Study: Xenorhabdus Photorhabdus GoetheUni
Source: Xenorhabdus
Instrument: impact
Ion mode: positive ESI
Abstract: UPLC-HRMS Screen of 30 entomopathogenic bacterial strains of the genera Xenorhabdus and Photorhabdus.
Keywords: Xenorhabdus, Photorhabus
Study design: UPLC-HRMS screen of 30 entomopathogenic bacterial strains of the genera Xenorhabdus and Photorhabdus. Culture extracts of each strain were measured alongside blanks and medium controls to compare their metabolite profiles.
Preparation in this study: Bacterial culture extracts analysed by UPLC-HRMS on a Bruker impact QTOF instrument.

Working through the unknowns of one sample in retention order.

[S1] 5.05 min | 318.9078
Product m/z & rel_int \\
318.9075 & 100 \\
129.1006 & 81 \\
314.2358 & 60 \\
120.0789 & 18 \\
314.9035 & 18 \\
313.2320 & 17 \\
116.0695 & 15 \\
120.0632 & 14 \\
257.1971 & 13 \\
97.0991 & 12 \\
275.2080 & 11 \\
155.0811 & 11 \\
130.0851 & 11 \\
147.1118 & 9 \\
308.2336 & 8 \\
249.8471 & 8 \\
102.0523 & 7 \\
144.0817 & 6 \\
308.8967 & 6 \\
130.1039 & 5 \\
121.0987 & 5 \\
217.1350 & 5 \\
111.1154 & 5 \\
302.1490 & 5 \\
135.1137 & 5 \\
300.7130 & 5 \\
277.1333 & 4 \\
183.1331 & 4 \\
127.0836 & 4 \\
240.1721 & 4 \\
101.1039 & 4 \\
Fragments with one fitting formula: 116.0695 C5H10NO2+, 111.1154 C8H15+, 102.0523 C4H8NO2+, 97.0991 C7H13+.

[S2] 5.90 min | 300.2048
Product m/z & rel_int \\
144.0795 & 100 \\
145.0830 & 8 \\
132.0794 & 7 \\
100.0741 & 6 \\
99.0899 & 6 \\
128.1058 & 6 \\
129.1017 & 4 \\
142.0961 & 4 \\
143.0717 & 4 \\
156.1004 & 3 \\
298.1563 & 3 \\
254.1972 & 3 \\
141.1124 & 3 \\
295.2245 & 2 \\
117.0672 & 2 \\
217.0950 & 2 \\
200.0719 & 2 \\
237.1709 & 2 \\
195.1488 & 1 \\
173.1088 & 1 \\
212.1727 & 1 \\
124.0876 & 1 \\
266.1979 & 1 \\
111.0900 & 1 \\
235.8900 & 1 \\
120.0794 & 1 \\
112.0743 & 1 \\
Ion formula probably C18H26N3O+. Estimated probability 0.69.
Assigned peaks: 132.0794 C9H10N+; 129.1017 C6H13N2O+; 128.1058 C7H14NO+; 100.0741 C5H10NO+; 99.0899 C5H11N2+
Possible structures for C18H25N3O [M+H]+ (probability): N-cyclopentyl-3-[2-(1H-indol-3-yl)ethylamino]propanamide, O=C(CCNCCc1c[nH]c2ccccc12)NC1CCCC1 0.08; 1-cycloheptyl-3-[2-(1H-indol-3-yl)ethyl]urea, O=C(NCCc1c[nH]c2ccccc12)NC1CCCCCC1 0.05; N-cyclohexyl-2-[2-(1H-indol-3-yl)ethylamino]acetamide, O=C(CNCCc1c[nH]c2ccccc12)NC1CCCCC1 0.04; not listed 0.83

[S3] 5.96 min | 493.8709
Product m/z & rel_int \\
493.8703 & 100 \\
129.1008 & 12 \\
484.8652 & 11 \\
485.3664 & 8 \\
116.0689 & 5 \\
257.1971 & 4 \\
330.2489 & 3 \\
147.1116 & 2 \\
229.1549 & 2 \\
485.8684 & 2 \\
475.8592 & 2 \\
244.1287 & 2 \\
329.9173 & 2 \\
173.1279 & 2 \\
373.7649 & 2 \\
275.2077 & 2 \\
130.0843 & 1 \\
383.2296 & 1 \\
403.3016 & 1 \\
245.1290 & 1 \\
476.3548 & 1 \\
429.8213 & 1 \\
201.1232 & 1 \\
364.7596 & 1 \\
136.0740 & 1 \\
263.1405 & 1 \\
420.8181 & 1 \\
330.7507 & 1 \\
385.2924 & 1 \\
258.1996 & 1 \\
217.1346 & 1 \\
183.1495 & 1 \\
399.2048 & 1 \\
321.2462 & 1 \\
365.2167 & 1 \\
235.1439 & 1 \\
Precursor loses H2O to 475.8592. Fragments with one fitting formula: 116.0689 C5H10NO2+.
